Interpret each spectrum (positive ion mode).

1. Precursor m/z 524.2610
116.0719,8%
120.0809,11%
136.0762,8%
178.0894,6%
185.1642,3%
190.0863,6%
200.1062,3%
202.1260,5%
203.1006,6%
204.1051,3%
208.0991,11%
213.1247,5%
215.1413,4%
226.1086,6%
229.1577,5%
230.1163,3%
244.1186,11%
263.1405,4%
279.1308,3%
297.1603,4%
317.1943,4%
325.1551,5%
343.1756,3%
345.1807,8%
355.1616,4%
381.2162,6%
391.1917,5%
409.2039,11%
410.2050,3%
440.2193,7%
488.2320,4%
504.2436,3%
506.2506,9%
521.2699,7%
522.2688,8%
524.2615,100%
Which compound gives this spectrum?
Mass differences fit H2O to 506.2506. Small ions: 120.0809 C8H10N+, 116.0719 C5H10NO2+. No confident formula. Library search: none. Elutes at 2.5 min.

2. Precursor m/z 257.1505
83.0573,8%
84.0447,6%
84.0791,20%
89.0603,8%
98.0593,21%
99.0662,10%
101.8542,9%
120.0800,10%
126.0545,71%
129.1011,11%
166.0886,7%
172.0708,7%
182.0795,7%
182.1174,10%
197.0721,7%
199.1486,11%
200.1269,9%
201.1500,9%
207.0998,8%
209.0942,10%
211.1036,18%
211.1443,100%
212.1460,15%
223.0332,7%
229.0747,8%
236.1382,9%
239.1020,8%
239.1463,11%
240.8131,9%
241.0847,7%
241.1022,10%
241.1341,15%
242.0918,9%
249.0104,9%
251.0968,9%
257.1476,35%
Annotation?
Mass differences fit CH2O2 to 211.1443, C2H5NO2 to 182.1174. Likely formula C12H20N2O4 ([M+H]+, ion C12H21N2O4+). Likely class: Carboxylic acids and derivatives. Elutes at 2.5 min.
Chance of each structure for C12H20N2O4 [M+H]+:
  2-amino-3-(4-hexyl-3-oxo-1,2-oxazol-5-yl)propanoic acid, CCCCCCc1c(CC(N)C(=O)O)o[nH]c1=O: 10%
  something else: 90%

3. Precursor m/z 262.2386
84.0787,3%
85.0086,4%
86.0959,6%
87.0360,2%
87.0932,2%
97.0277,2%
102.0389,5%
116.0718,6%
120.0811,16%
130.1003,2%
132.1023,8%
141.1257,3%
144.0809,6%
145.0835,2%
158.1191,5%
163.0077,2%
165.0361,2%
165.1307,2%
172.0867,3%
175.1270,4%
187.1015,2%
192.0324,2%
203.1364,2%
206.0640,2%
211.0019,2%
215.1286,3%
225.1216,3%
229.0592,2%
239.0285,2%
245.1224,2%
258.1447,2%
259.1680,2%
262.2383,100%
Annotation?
Small ions: 86.0959 C5H12N+. Candidate ion formulas, none certain: C14H32NO3+ (score 0.29, explains 40%). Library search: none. Elutes at 2.5 min.

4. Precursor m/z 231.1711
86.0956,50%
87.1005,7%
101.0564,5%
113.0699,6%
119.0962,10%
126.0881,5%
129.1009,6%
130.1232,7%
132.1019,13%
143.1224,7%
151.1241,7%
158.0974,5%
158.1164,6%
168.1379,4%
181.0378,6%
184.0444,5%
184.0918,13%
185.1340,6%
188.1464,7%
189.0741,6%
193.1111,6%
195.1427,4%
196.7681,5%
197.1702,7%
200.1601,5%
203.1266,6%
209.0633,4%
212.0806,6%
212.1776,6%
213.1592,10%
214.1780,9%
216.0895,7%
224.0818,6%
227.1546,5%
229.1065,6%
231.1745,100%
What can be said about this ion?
Candidate ion formulas, none certain: C11H23N2O3+ (score 0.53, explains 32%). Top candidate: [M+H]+ of C11H22N2O3. Under C11H23N2O3+: peaks explained: 213.1592 C11H21N2O2+, 132.1019 C6H14NO2+, 130.1232 C7H16NO+, 86.0956 C5H12N+. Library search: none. Elutes at 2.5 min.

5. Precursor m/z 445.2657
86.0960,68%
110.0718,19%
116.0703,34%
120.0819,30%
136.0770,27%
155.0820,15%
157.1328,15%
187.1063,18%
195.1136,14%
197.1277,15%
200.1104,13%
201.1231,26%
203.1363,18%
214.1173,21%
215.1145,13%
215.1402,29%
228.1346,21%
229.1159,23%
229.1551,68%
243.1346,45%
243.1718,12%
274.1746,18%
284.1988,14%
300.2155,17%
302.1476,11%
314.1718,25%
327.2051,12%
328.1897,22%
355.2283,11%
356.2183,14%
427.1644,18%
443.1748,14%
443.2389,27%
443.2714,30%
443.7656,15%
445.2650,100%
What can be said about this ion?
Tentative composition C20H37N4O7+. A better scan would help confirm this. Elutes at 2.6 min.

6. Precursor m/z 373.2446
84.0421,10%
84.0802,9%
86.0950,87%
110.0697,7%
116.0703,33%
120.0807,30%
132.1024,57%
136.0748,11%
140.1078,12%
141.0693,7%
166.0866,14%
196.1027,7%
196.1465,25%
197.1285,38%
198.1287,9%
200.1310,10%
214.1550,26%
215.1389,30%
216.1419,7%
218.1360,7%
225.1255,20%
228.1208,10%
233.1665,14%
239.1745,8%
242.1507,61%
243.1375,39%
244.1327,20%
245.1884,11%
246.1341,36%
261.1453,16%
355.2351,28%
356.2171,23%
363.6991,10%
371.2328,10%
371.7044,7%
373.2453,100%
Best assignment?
Mass differences fit NH3 to 356.2171, H2O to 355.2351. Assigned ions: 246.1341 C11H20NO5+, 242.1507 C11H20N3O3+, 215.1389 C10H19N2O3+, 197.1285 C10H17N2O2+, 132.1024 C6H14NO2+, 116.0703 C5H10NO2+. Likely formula C17H32N4O5 ([M+H]+, ion C17H33N4O5+). Elutes at 2.6 min.

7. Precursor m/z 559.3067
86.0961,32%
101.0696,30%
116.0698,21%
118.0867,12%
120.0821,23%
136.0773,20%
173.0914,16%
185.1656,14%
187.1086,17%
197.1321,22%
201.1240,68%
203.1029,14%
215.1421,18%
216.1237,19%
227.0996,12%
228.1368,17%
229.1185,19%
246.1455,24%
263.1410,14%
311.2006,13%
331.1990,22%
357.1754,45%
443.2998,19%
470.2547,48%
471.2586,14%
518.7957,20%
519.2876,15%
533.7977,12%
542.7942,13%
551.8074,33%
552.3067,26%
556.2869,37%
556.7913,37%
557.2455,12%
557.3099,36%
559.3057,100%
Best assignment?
Tentative composition C24H43N6O9+. A better scan would help confirm this. Elutes at 2.6 min.

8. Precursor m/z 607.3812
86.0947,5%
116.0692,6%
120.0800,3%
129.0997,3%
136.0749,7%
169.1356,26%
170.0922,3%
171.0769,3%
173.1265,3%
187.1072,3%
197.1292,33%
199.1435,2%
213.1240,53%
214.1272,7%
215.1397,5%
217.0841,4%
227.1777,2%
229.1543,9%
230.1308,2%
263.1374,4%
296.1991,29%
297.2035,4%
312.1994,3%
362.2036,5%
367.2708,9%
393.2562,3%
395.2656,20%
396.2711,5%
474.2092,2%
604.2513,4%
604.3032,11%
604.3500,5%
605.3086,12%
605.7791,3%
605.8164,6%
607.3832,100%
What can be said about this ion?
Fragment formulas: 296.1991 C15H26N3O3+, 229.1543 C11H21N2O3+, 213.1240 C10H17N2O3+, 197.1292 C10H17N2O2+. Tentatively CC(C)C(NC(=O)C1CCCN1)C(=O)NC(C(=O)NC(C(=O)N1CCCC1C(=O)N1CCCC1C(=O)O)C(C)C)C(C)C or a related isomer (C30H50N6O7, [M+H]+). Likely class: Polypeptides. Elutes at 2.6 min.
Chance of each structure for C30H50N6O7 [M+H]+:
  CC(C)C(NC(=O)C1CCCN1)C(=O)NC(C(=O)NC(C(=O)N1CCCC1C(=O)N1CCCC1C(=O)O)C(C)C)C(C)C: 60%
  CC(C)C(N)C(=O)N1CCCC1C(=O)NC(C(=O)NC(C(=O)N1CCCC1C(=O)N1CCCC1C(=O)O)C(C)C)C(C)C (in silico): 4%
  something else: 36%

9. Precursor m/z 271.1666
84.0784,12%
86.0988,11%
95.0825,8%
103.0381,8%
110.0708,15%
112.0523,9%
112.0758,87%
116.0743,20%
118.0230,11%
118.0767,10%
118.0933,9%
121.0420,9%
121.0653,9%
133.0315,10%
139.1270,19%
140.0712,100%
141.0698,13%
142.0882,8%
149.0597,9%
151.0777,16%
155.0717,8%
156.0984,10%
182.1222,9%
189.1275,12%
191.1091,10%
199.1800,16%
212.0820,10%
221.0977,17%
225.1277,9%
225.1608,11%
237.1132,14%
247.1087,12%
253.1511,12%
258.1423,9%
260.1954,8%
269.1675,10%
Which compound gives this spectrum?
Mass differences fit CH2O2 to 225.1608. Tentative composition C13H23N2O4+. Elutes at 2.6 min.

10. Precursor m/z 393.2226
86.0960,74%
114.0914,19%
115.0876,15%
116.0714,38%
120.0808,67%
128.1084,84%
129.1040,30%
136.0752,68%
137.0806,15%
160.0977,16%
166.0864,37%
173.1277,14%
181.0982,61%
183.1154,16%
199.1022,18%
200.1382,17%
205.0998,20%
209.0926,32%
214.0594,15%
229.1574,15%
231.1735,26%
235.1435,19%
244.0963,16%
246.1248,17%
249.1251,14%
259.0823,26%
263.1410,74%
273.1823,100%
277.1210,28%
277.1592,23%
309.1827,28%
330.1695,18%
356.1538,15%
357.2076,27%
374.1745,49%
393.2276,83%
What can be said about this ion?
Small ions: 128.1084 C7H14NO+, 120.0808 C8H10N+, 116.0714 C5H10NO2+, 115.0876 C5H11N2O+, 86.0960 C5H12N+. No confident formula. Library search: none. Elutes at 2.6 min.

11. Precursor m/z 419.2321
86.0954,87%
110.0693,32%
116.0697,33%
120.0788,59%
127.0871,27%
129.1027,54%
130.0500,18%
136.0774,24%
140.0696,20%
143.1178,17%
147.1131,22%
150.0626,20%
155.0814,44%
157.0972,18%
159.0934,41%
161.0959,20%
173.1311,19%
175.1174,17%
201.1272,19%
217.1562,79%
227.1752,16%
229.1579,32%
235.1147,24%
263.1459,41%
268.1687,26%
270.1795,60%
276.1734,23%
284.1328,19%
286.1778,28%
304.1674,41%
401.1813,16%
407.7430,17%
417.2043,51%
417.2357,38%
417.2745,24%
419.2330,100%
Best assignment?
Tentative composition C21H31N4O5+. A better scan would help confirm this. Elutes at 2.6 min.

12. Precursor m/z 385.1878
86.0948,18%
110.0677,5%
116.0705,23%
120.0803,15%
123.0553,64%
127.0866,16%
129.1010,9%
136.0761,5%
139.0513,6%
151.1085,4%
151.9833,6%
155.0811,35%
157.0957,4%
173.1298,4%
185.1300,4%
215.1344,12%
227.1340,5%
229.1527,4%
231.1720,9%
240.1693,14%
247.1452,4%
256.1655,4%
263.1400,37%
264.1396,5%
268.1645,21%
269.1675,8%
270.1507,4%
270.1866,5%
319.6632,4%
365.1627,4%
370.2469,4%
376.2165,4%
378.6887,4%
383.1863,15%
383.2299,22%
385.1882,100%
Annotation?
Small ions: 116.0705 C5H10NO2+. Candidate ion formulas, none certain: C20H25N4O4+ (score 0.10, explains 64%). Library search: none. Elutes at 2.6 min.

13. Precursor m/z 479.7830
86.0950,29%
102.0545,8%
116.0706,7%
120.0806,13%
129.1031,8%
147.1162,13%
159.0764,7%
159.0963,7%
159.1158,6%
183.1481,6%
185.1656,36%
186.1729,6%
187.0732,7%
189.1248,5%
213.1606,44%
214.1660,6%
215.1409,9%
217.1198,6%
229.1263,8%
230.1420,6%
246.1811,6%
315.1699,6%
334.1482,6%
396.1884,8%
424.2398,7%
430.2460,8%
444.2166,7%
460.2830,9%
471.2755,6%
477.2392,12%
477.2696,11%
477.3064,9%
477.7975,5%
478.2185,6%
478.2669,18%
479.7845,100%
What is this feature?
Small ions: 116.0706 C5H10NO2+, 102.0545 C4H8NO2+. No confident formula. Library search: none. Elutes at 2.6 min.

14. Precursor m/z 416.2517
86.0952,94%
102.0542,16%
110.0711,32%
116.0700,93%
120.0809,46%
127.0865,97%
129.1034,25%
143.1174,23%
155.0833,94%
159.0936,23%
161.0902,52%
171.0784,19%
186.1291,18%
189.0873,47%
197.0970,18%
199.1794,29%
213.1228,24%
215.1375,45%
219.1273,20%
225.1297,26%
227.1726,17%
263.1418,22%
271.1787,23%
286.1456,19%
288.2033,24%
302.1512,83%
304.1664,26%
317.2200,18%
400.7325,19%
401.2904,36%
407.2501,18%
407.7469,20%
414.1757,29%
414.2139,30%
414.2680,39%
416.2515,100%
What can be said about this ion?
Small ions: 129.1034 C6H13N2O+, 120.0809 C8H10N+, 116.0700 C5H10NO2+, 102.0542 C4H8NO2+. No confident formula. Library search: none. Elutes at 2.7 min.

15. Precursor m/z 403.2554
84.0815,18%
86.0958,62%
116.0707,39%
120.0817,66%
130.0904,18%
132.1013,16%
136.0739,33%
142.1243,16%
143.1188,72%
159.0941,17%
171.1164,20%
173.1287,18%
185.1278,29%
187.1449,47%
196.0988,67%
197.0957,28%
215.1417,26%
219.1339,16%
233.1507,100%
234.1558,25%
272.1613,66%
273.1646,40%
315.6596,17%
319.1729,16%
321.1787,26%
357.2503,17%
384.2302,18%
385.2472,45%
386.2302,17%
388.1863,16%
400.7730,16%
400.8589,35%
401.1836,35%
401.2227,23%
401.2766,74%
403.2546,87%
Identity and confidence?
Mass differences fit NH3 to 386.2302, H2O to 385.2472, CH2O2 to 357.2503. Fragments: 233.1507 C10H21N2O4+, 196.0988 C10H14NO3+, 143.1188 C7H15N2O+. Tentative composition C18H35N4O6+. Elutes at 2.7 min.

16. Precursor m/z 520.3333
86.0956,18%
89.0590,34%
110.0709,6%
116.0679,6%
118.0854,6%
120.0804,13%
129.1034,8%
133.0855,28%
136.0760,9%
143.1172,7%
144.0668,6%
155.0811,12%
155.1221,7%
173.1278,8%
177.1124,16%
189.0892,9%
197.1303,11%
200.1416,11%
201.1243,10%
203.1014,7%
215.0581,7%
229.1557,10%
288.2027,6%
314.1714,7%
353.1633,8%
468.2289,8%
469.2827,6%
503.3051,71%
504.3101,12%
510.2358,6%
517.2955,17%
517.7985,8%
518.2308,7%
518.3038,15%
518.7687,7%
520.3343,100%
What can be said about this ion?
Mass differences fit NH3 to 503.3051. Tentative composition C22H50NO12+. A better scan would help confirm this. Elutes at 2.7 min.

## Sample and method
Organism or sample type: Mus musculus
Instrument: maXis
Method: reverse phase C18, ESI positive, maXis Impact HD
Material: feces
Time: 11 months
Genotype: Cd8a knockout
Antibiotics: none
Strain: C57Bl/6
Treatment: high-fat diet
Extract: ethanol-water (9:1)
Health: NASH, HCC, CD8KO
Study: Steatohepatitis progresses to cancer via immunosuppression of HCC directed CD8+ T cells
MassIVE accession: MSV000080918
